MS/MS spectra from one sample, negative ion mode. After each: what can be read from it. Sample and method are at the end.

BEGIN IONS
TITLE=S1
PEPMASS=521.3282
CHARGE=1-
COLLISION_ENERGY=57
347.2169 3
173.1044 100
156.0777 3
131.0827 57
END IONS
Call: No confident match or formula. Elutes at 9.4 min.

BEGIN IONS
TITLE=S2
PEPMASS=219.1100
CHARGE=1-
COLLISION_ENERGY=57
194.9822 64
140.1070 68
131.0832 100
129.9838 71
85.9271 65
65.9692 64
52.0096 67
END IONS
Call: Tentative composition C7H15N4O4-. Some main peaks are unassigned, so the spectrum may be mixed. Elutes at 9.5 min.

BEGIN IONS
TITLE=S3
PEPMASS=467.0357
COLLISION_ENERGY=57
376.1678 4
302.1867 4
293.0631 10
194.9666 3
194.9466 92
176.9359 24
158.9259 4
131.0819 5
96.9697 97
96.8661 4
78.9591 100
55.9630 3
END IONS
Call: Reads as inorganic or metal-containing ion. Elutes at 9.5 min.

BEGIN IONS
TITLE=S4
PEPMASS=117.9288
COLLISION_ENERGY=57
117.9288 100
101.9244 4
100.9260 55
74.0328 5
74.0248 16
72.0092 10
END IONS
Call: Unknown. The spectrum may be mixed. Elutes at 9.7 min.

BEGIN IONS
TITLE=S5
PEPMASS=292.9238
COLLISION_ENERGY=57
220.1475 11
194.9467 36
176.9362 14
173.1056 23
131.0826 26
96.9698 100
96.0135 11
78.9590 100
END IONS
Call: Reads as inorganic or metal-containing ion. Elutes at 9.8 min.

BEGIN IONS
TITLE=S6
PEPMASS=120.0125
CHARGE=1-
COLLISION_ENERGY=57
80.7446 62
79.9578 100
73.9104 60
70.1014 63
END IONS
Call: Tentative composition C3H6NO2S-. Some main peaks are unassigned, so the spectrum may be mixed. Elutes at 9.9 min.

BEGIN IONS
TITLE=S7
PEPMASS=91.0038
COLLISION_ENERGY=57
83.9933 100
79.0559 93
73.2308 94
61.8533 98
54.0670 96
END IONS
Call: Tentative composition C2H3O4-. Some main peaks are unassigned, so the spectrum may be mixed. Elutes at 10.3 min.

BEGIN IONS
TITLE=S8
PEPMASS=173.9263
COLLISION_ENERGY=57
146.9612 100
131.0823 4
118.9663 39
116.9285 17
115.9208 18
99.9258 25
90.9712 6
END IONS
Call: Reads as inorganic or metal-containing ion. Elutes at 10.5 min.

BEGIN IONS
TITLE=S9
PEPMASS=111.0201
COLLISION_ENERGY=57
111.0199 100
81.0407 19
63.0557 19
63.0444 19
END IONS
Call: Tentative composition C4H3N2O2-. Elutes at 10.8 min.

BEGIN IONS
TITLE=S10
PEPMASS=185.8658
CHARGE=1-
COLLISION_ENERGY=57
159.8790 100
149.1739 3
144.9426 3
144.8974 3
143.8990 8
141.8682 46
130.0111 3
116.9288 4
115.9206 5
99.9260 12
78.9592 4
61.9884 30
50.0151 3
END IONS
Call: Reads as inorganic or metal-containing ion. Elutes at 11.9 min.

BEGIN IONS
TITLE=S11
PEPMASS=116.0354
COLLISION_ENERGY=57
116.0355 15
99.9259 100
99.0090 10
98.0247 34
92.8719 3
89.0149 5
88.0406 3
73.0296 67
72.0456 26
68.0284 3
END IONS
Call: Ion formula C4H6NO3-; adduct and structure open. Elutes at 12.0 min.
Peak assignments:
m/z 72.0456 C3H6NO- (loss of CO2)
m/z 73.0296 C3H5O2- (loss of HNCO)
m/z 98.0247 C4H4NO2- (loss of H2O)
m/z 99.0090 C4H3O3- (loss of NH3)
m/z 116.0355 C4H6NO3- (precursor)

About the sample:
Study organism: Eggerthella lenta
Mass spectrometer: Thermo Q Exactive HF hybrid Orbitrap
This injection: time point: TP3; sample: R_2243_TP3i_1; arg group: R; strain: 2243; chromatography: HILIC; ACQUITY UPLC BEH Amide (150 x 2.1mm,1.7um); time: 44
Data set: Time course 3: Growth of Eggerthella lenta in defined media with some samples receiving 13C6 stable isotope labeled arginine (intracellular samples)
